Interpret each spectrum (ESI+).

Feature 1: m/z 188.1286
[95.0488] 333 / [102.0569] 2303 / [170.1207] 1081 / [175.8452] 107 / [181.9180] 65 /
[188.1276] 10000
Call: Ion formula C9H18NO3+; adduct and structure open. RT = 0.9 min

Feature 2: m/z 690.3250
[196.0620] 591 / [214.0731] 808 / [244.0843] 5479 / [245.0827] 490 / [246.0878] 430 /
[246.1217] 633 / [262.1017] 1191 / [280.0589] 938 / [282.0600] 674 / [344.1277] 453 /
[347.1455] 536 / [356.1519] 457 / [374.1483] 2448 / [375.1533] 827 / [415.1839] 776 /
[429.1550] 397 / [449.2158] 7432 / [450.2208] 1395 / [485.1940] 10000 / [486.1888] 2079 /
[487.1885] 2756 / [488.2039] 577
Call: Tentative formulas, best first: C37H49NNaO10+ 0.09. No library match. RT = 0.9 min

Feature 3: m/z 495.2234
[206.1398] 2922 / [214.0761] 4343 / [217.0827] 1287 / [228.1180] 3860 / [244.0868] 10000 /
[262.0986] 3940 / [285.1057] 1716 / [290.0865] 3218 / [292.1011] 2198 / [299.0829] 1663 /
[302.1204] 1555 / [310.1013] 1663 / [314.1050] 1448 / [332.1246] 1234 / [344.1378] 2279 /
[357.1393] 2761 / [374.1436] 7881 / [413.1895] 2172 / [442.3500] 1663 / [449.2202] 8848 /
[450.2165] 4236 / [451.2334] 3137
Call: Losses from the precursor: CO2 to 451.2334, CH2O2 to 449.2202. No confident formula. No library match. RT = 1.0 min

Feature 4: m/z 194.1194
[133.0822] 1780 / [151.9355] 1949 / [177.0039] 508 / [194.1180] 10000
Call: Best ion formula, uncertain: C11H16NO2+. A better scan would help confirm this. RT = 1.3 min

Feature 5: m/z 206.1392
[76.0782] 242 / [142.1215] 231 C8H16NO+ (CH2O2 + H2O lost) / [170.1189] 892 C9H16NO2+ (2 H2O lost) / [171.1187] 157 / [175.1102] 285 /
[188.1265] 1296 C9H18NO3+ (H2O lost) / [206.1378] 10000 C9H20NO4+ (precursor)
Call: [M+H]+ of C9H19NO4, probably Dexpanthenol, CC(C)(CO)C(O)C(=O)NCCCO. Likely class: Fatty Acyls. RT = 1.3 min.
Structure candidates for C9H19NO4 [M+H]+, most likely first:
  Dexpanthenol, CC(C)(CO)C(O)C(=O)NCCCO, p=89%
  something else, p=11%

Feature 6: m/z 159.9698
[97.9709] 10000 C3NOS+ (CH2O3 lost) / [113.9640] 3601 C3NO2S+ (CH2O2 lost) / [129.0325] 4021 / [141.9608] 5874 C4NO3S+ (H2O lost) / [147.9658] 2448 /
[159.9720] 4685
Call: Best ion formula, uncertain: C4H2NO4S+. A better scan would help confirm this. RT = 1.4 min

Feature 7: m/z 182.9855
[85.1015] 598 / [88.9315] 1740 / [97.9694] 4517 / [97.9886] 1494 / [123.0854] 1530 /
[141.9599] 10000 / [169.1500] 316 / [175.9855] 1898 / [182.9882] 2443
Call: Likely inorganic or metal-containing ion. A better scan would help confirm this. RT = 1.7 min

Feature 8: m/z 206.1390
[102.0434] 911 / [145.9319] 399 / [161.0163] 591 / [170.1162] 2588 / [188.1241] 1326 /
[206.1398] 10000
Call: Ion C9H20NO4+, likely [M+H]+ of C9H19NO4; structure open. RT = 1.8 min

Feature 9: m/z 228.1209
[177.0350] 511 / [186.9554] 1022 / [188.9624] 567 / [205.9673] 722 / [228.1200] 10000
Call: Best ion formula, uncertain: C11H18NO4+. A better scan would help confirm this. RT = 1.9 min

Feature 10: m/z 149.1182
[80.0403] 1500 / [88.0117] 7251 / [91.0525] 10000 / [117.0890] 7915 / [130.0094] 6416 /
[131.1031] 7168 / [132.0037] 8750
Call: Ion formula C7H17O3+; adduct and structure open. A better scan would help confirm this. Some main peaks are unassigned, so the spectrum may be mixed. RT = 2.1 min

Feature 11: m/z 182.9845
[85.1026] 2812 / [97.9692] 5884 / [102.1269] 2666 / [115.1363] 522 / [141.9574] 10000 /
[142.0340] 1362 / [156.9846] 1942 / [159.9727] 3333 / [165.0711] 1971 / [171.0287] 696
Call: Probably not a sample metabolite as such: iron adduct ion, FeC5H7N2O2+. RT = 2.2 min

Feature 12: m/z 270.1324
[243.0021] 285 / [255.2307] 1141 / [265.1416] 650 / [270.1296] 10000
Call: Best ion formula, uncertain: C11H21NNaO5+. Another ion of the same compound would help confirm this. RT = 2.3 min

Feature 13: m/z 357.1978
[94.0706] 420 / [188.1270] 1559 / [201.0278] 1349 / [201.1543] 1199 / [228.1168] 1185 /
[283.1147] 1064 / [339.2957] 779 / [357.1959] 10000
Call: Ion formula C15H30N2NaO6+; adduct and structure open. Another ion of the same compound would help confirm this. RT = 2.3 min

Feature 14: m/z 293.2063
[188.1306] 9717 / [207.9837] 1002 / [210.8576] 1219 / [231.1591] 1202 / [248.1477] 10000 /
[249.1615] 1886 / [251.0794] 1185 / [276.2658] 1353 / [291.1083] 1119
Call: Losses from the precursor: C2H7N to 248.1477. Tentative formulas, best first: C13H29N2O5+ 0.15. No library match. RT = 2.3 min

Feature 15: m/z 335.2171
[75.0935] 2373 / [144.1036] 478 C7H14NO2+ / [187.1444] 5757 C9H19N2O2+ / [188.1340] 1565 / [195.1204] 390 /
[205.1230] 502 C13H17O2+ / [205.1550] 10000 C9H21N2O3+ / [206.1582] 295 / [231.1317] 360 / [234.0674] 691 /
[244.0685] 272 / [254.1259] 260 / [261.0227] 266 / [273.2123] 478 / [280.0661] 342 /
[317.2084] 2408 C15H29N2O5+ (H2O lost) / [317.3048] 413 / [318.2133] 1157 / [333.3515] 407 / [335.2194] 6636 C15H31N2O6+ (precursor)
Call: Tentatively CC(C)(CO)C(O)C(=O)NCCCNC(=O)C(O)C(C)(C)CO (C15H30N2O6, [M+H]+). RT = 2.3 min.
Structure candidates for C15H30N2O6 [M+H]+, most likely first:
  CC(C)(CO)C(O)C(=O)NCCCNC(=O)C(O)C(C)(C)CO, p=67%
  CC(C)(CO)CC(=O)NCC(O)CNC(=O)C(O)C(C)(C)CO, p=6%
  something else, p=27%

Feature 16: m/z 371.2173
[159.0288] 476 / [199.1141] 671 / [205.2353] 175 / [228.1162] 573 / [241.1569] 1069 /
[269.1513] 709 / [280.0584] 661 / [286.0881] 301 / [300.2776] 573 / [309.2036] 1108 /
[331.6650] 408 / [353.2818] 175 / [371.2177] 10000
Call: Best ion formula, uncertain: C21H32NaO4+. Another ion of the same compound would help confirm this. RT = 2.4 min

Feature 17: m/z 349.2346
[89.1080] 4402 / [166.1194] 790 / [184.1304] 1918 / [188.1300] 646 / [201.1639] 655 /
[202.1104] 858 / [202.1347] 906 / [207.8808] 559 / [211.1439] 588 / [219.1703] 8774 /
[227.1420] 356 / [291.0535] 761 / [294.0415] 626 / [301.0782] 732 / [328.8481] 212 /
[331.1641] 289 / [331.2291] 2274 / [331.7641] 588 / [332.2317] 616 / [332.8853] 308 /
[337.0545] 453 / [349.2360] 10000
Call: Best ion formula, uncertain: C21H33O4+. A better scan would help confirm this. Some main peaks are unassigned, so the spectrum may be mixed. RT = 2.4 min

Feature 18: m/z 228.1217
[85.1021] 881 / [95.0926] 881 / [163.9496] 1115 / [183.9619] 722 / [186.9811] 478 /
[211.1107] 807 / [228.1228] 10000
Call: Ion formula C9H19NNaO4+; adduct and structure open. Another ion of the same compound would help confirm this. RT = 2.5 min

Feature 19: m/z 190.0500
[125.9764] 1157 / [144.0442] 2443 C9H6NO+ (CH2O2 lost) / [172.0375] 10000 C10H6NO2+ (H2O lost) / [172.0629] 1414 / [173.0438] 4087 /
[173.2046] 463 / [190.0521] 9385
Call: Ion C10H8NO3+, likely [M+H]+ of C10H7NO3; structure open. RT = 2.5 min.
Structure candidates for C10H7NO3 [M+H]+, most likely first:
  4-oxo-1H-quinoline-3-carboxylic acid, O=C(O)c1cnc2ccccc2c1O, p=11%
  8-hydroxyisoquinoline-7-carboxylic acid, O=C(O)c1ccc2ccncc2c1O, p=7%
  O=C(O)c1cc2ccccc2[nH]c1=O, p=4%
  1,4-benzoxazepine-9-carboxylic acid, O=C(O)c1cccc2c1OC=CN=C2, p=3%
  something else, p=75%

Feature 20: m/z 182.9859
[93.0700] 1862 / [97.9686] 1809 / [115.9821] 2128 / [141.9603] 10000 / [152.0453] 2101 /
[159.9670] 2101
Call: Best ion formula, uncertain: C9H4NaOS+. A better scan would help confirm this. Some main peaks are unassigned, so the spectrum may be mixed. RT = 2.8 min

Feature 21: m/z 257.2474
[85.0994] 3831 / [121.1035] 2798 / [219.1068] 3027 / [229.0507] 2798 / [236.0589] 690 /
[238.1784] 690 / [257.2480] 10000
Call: Ion C16H33O2+, likely [M+H]+ of C16H32O2; structure open. RT = 2.9 min

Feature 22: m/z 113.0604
[95.0485] 5244 C6H7O+ (H2O lost) / [96.0512] 955 / [113.0582] 10000 C6H9O2+ (precursor)
Call: Ion C6H9O2+, likely [M+H]+ of C6H8O2; structure open. RT = 2.9 min.
Structure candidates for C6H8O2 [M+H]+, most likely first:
  2-Hydroxy-3-methyl-2-cyclopenten-1-one, CC1=C(O)C(=O)CC1, p=16%
  1,2-Cyclohexanedione, O=C1CCCCC1=O, p=11%
  Parasorbic acid, CC1CC=CC(=O)O1, p=6%
  3-hydroxycyclohex-2-enone, O=C1C=C(O)CCC1, p=4%
  something else, p=63%

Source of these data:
Instrument: maXis
Preparation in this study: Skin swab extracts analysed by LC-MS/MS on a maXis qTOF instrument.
Sample: material: Aveeno body product (lotion); run type: standard
Dataset: skin swabs
